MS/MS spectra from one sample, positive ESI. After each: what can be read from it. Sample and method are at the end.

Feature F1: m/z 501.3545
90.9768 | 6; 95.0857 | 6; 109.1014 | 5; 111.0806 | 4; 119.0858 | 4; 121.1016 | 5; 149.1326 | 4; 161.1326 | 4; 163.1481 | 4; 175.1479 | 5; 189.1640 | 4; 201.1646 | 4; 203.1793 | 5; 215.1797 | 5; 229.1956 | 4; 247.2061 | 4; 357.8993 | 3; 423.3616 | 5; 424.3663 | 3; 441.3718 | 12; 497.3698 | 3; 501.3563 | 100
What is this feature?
Ion C29H50NaO5+, likely [M+Na]+ of C29H50O5; structure open. Likely class: Prenol lipids. This ion alone may not settle the call. It comes off at 7.1 min.
Peaks: 501.3563 precursor; 423.3616 C28H48NaO+; 247.2061 C17H27O+; 229.1956 C17H25+; 215.1797 C16H23+; 203.1793 C15H23+; 201.1646 C15H21+; 189.1640 C14H21+; 175.1479 C13H19+; 163.1481 C12H19+; 161.1326 C12H17+; 149.1326 C11H17+; 121.1016 C9H13+; 119.0858 C9H11+; 111.0806 C7H11O+; 109.1014 C8H13+; 95.0857 C7H11+

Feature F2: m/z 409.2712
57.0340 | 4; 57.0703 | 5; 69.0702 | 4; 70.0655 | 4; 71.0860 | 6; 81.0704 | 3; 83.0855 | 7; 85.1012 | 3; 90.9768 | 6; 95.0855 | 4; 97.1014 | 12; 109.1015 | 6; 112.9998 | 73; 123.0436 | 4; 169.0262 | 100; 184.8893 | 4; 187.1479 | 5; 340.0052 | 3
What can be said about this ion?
Ion C20H42O6P+, likely [M+H]+ of C20H41O6P; structure open. It comes off at 7.4 min.
Peaks: 187.1479 C14H19+; 169.0262 C4H10O5P+; 123.0436 C7H7O2+; 112.9998 CH6O4P+; 109.1015 C8H13+; 97.1014 C7H13+; 83.0855 C6H11+; 71.0860 C5H11+; 69.0702 C5H9+; 57.0703 C4H9+; 57.0340 C3H5O+
Ranked candidates for C20H41O6P [M+H]+: CCCCCCCCCCCCCCCC1OCC(COP(=O)(O)OC)O1 (in silico), p=0.19; something else, p=0.81

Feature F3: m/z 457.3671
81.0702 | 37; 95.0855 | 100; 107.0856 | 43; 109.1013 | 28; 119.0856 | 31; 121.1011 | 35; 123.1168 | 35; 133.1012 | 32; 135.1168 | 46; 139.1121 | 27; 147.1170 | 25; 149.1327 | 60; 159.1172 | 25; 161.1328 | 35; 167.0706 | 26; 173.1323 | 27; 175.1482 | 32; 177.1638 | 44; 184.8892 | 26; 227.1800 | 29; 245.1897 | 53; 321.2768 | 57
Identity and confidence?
Ion C30H49O3+, likely [M+H]+ of C30H48O3; structure open. It comes off at 7.2 min.
Peaks: 245.1897 C17H25O+; 227.1800 C17H23+; 177.1638 C13H21+; 175.1482 C13H19+; 173.1323 C13H17+; 167.0706 C9H11O3+; 161.1328 C12H17+; 159.1172 C12H15+; 149.1327 C11H17+; 147.1170 C11H15+; 139.1121 C9H15O+; 135.1168 C10H15+; 133.1012 C10H13+; 123.1168 C9H15+; 121.1011 C9H13+; 119.0856 C9H11+; 109.1013 C8H13+; 107.0856 C8H11+; 95.0855 C7H11+; 81.0702 C6H9+

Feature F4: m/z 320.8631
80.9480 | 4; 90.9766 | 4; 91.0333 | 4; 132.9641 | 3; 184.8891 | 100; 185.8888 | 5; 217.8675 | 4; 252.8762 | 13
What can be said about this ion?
Reads as inorganic or metal-containing ion. It comes off at 7.4 min.

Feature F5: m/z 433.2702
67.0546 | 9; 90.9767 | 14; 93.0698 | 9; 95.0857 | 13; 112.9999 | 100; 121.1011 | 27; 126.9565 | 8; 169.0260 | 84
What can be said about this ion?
Ion C22H42O6P+, likely [M+H]+ of C22H41O6P; structure open. This scan alone may not settle the call. It comes off at 7.1 min.
Peaks: 169.0260 C4H10O5P+; 121.1011 C9H13+; 112.9999 CH6O4P+; 95.0857 C7H11+; 93.0698 C7H9+; 67.0546 C5H7+
Ranked candidates for C22H41O6P [M+H]+: CCCCCCCCC=CCCCCCCCC(=O)OCC1COP(=O)(OC)O1, p=0.21; CCCCCC=CCC=CCCCCCCC=COCC(O)COP(=O)(O)OC (in silico), p=0.07; something else, p=0.72

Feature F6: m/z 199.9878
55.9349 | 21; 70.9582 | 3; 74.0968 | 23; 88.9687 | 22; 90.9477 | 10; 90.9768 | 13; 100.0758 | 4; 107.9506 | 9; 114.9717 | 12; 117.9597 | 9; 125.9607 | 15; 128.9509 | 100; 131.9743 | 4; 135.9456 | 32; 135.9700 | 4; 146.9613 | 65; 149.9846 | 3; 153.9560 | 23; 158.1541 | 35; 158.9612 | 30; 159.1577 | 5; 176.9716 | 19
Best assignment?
Reads as inorganic or metal-containing ion. It comes off at 7.1 min.

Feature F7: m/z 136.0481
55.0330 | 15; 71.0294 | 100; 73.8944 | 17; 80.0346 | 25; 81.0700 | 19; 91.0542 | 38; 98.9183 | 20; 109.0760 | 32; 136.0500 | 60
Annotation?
Tentative composition C4H7N3NaO+. This ion alone may not settle the call. It comes off at 7.1 min.

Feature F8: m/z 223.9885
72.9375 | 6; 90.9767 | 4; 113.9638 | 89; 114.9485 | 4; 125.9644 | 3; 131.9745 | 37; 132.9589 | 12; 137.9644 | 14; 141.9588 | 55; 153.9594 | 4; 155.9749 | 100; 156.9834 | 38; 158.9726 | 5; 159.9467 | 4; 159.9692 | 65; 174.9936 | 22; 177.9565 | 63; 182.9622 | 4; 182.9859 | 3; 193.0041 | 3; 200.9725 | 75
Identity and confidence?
Reads as inorganic or metal-containing ion. It comes off at 7.0 min.

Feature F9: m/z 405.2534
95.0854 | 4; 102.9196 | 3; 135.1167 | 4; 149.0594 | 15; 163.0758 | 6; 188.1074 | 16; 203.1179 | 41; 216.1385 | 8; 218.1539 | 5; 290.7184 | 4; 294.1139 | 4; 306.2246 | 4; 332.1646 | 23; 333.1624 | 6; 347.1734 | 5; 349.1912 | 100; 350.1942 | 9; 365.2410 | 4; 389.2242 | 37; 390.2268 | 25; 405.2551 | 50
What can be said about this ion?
Tentative composition C26H33N2O2+. It comes off at 7.1 min.
Peaks: 405.2551 precursor; 389.2242 C25H29N2O2+; 349.1912 C22H25N2O2+; 332.1646 C22H22NO2+; 218.1539 C14H20NO+; 216.1385 C14H18NO+; 203.1179 C12H15N2O+; 188.1074 C12H14NO+; 163.0758 C10H11O2+; 149.0594 C9H9O2+; 135.1167 C10H15+; 95.0854 C7H11+

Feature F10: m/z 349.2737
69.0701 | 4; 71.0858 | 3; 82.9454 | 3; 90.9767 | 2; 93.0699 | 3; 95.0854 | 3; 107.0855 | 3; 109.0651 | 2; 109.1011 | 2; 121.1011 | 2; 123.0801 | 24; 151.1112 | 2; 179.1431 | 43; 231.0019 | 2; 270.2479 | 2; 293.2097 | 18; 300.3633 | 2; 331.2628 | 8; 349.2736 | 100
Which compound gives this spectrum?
Ion C22H37O3+, likely [M+H]+ of C22H36O3; structure open. It comes off at 7.0 min.
Peaks: 349.2736 precursor; 331.2628 C22H35O2+; 179.1431 C12H19O+; 151.1112 C10H15O+; 123.0801 C8H11O+; 121.1011 C9H13+; 109.1011 C8H13+; 109.0651 C7H9O+; 107.0855 C8H11+; 95.0854 C7H11+; 93.0699 C7H9+; 71.0858 C5H11+; 69.0701 C5H9+
Ranked candidates for C22H36O3 [M+H]+: 12,15-Epoxy-13,14-dimethyleicosa-10,12,14-trienoic acid, CCCCCc1oc(C=CCCCCCCCCC(=O)O)c(C)c1C, p=0.23; something else, p=0.77

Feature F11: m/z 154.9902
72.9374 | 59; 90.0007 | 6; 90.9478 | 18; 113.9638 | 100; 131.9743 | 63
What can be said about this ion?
Reads as inorganic or metal-containing ion. It comes off at 7.0 min.

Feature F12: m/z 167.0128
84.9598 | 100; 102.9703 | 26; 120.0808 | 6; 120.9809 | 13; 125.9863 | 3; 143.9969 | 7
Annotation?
Reads as inorganic or metal-containing ion. It comes off at 7.4 min.

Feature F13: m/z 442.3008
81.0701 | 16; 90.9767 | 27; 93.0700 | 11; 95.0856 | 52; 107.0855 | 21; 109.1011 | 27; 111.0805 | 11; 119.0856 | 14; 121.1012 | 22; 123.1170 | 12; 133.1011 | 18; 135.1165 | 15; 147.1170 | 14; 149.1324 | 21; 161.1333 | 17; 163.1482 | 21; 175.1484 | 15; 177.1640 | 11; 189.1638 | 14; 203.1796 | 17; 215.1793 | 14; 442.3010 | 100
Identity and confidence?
Tentative composition C26H42NaO4+. What was isolated is the M+1 isotope of that ion. It comes off at 7.3 min.

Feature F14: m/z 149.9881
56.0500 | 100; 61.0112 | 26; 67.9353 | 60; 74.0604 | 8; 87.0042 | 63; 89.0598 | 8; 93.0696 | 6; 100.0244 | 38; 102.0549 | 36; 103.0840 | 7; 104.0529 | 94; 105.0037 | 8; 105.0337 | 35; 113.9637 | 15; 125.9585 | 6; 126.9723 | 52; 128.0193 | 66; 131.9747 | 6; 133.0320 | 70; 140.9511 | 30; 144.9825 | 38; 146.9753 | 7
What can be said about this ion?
Unassigned. It comes off at 7.1 min.

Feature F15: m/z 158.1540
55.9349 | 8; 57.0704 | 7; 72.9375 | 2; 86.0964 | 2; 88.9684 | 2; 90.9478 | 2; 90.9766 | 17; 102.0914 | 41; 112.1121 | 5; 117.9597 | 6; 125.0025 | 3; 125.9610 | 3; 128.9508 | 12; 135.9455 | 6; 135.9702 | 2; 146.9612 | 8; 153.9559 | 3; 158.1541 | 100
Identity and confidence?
Ion C9H20NO+, likely [M+H]+ of C9H19NO; structure open. It comes off at 7.1 min.

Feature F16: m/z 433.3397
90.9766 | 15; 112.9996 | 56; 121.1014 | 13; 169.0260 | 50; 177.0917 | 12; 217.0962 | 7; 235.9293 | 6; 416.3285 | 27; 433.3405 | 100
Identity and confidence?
Tentative composition C26H45N2O3+. This scan alone may not settle the call. It comes off at 7.2 min.

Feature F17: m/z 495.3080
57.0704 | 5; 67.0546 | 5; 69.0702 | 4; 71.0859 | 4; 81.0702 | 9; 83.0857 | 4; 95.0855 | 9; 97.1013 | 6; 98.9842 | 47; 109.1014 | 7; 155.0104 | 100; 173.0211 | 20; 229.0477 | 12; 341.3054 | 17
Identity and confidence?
Ion C24H48O8P+, likely [M+H]+ of C24H47O8P; structure open. It comes off at 7.3 min.
Peaks: 341.3054 C21H41O3+; 229.0477 C6H14O7P+; 173.0211 C3H10O6P+; 155.0104 C3H8O5P+; 109.1014 C8H13+; 98.9842 H4O4P+; 97.1013 C7H13+; 95.0855 C7H11+; 83.0857 C6H11+; 81.0702 C6H9+; 71.0859 C5H11+; 69.0702 C5H9+; 67.0546 C5H7+; 57.0704 C4H9+

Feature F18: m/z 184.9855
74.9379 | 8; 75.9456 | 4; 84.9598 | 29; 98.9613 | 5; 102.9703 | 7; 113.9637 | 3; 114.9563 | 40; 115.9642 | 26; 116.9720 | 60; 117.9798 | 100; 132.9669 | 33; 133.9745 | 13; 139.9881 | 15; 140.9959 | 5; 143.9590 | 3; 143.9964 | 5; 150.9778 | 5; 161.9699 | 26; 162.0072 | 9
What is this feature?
Reads as inorganic or metal-containing ion. It comes off at 7.3 min.

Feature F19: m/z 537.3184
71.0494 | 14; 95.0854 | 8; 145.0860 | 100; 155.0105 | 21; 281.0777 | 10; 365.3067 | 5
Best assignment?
Tentative composition C26H50O9P+. It comes off at 7.0 min.
Peaks: 365.3067 C23H41O3+; 281.0777 C10H18O7P+; 155.0105 C3H8O5P+; 145.0860 C7H13O3+; 95.0854 C7H11+; 71.0494 C4H7O+

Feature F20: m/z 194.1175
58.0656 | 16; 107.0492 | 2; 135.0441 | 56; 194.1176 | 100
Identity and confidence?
Tentatively (4-carboxyphenyl)methyl-trimethylazanium, C[N+](C)(C)Cc1ccc(C(=O)O)cc1 (C11H16NO2, [M]+). It comes off at 7.4 min.
Peaks: 194.1176 precursor; 135.0441 C8H7O2+; 107.0492 C7H7O+; 58.0656 C3H8N+
Ranked candidates for C11H16NO2 [M]+: (4-carboxyphenyl)methyl-trimethylazanium, C[N+](C)(C)Cc1ccc(C(=O)O)cc1, p=0.58; (3-carboxyphenyl)methyl-trimethylazanium, C[N+](C)(C)Cc1cccc(C(=O)O)c1, p=0.06; something else, p=0.36

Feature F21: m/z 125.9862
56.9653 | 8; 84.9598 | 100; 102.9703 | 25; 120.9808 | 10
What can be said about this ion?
Probably not a sample metabolite as such: calcium adduct ion, CaC3H4NO2+. It comes off at 7.0 min.

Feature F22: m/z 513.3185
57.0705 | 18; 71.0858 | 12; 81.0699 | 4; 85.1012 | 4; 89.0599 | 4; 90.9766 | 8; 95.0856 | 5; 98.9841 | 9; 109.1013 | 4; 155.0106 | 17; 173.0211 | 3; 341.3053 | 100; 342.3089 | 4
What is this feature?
Probably LPG 18:0, C24H49O9P, as [M+H]+. It comes off at 7.2 min.
Peaks: 341.3053 C21H41O3+; 155.0106 C3H8O5P+; 109.1013 C8H13+; 98.9841 H4O4P+; 95.0856 C7H11+; 85.1012 C6H13+; 71.0858 C5H11+; 57.0705 C4H9+
